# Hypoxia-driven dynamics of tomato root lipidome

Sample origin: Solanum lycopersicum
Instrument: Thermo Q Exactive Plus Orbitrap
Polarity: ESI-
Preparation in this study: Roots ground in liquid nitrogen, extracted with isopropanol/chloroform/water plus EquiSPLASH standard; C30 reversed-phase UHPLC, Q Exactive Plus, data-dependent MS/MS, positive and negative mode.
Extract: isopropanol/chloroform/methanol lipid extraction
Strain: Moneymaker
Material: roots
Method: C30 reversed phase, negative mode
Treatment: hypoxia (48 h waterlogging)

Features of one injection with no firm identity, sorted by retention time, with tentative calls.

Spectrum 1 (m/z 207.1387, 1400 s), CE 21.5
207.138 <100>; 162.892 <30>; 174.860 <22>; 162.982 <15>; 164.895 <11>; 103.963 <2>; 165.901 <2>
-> Reads as inorganic or metal-containing ion. The spectrum may be mixed.

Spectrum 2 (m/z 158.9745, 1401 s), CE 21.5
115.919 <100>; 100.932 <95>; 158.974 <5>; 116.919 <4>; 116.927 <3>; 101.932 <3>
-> Reads as inorganic or metal-containing ion.

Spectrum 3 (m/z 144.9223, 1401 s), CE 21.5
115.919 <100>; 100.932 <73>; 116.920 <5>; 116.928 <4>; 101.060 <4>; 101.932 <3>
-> Reads as inorganic or metal-containing ion.

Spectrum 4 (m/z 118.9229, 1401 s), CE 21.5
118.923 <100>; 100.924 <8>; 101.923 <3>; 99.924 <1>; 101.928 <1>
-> Reads as inorganic or metal-containing ion.

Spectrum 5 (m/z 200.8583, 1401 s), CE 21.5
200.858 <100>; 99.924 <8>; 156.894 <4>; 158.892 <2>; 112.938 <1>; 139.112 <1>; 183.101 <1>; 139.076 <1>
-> Reads as inorganic or metal-containing ion.

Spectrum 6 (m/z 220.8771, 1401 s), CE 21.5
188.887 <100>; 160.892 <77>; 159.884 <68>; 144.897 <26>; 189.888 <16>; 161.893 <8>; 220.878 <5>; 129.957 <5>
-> Reads as inorganic or metal-containing ion.

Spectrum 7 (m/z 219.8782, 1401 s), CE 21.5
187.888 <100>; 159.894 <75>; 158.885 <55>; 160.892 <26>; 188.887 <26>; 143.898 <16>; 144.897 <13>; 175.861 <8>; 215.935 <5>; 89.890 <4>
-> Reads as inorganic or metal-containing ion.

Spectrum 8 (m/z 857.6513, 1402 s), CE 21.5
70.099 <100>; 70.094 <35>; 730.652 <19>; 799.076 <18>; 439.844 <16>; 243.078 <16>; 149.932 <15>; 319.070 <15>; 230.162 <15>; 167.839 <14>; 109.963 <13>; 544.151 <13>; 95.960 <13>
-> Best ion formula, uncertain: C52H89O9-. This scan alone may not settle the call. Some main peaks are unassigned, so the spectrum may be mixed.

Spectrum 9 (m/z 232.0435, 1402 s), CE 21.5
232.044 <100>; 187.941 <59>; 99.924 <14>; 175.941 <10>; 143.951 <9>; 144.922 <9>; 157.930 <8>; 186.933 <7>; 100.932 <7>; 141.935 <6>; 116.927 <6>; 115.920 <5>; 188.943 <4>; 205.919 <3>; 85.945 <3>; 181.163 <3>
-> Reads as inorganic or metal-containing ion. The spectrum may be mixed.

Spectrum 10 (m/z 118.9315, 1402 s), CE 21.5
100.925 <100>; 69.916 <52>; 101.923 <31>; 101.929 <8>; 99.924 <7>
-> Reads as inorganic or metal-containing ion. The spectrum may be mixed.

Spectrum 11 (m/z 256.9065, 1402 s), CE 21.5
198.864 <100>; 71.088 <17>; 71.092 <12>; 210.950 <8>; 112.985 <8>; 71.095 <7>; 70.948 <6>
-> Reads as inorganic or metal-containing ion.

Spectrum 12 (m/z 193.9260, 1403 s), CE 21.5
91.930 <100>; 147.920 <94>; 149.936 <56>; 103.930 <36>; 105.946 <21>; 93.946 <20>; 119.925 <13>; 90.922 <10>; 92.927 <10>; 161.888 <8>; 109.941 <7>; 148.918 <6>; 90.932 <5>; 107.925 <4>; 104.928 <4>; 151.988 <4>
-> Reads as inorganic or metal-containing ion.

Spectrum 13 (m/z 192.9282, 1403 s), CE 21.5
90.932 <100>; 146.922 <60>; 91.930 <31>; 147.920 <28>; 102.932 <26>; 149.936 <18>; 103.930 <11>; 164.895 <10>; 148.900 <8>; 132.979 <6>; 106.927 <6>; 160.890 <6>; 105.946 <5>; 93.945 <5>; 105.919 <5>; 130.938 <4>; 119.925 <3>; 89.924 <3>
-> Reads as inorganic or metal-containing ion.

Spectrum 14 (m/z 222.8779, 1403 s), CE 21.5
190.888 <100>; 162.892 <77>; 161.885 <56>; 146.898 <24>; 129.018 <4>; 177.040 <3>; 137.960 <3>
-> Reads as inorganic or metal-containing ion.

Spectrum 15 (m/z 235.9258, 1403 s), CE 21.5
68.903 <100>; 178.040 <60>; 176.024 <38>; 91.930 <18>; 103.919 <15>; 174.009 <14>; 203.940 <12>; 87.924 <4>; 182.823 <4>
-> Reads as inorganic or metal-containing ion. This scan alone may not settle the call.

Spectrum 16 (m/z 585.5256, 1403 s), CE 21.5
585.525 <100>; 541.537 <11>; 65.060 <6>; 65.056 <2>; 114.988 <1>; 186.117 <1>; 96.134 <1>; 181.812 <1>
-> C39H69O3-; most likely C39H70O3 as [M-H]-. No structure assigned.

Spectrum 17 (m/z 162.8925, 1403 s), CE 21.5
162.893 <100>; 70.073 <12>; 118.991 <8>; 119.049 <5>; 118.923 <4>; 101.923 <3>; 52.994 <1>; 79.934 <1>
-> Reads as inorganic or metal-containing ion. This scan alone may not settle the call.

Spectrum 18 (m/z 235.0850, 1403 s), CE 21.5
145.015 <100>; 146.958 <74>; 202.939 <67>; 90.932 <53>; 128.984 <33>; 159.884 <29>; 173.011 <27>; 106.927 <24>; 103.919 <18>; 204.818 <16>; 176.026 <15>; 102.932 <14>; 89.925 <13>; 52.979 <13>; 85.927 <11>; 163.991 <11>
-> Reads as inorganic or metal-containing ion. This scan alone may not settle the call.

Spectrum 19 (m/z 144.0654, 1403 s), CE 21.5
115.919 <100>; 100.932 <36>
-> Reads as inorganic or metal-containing ion.
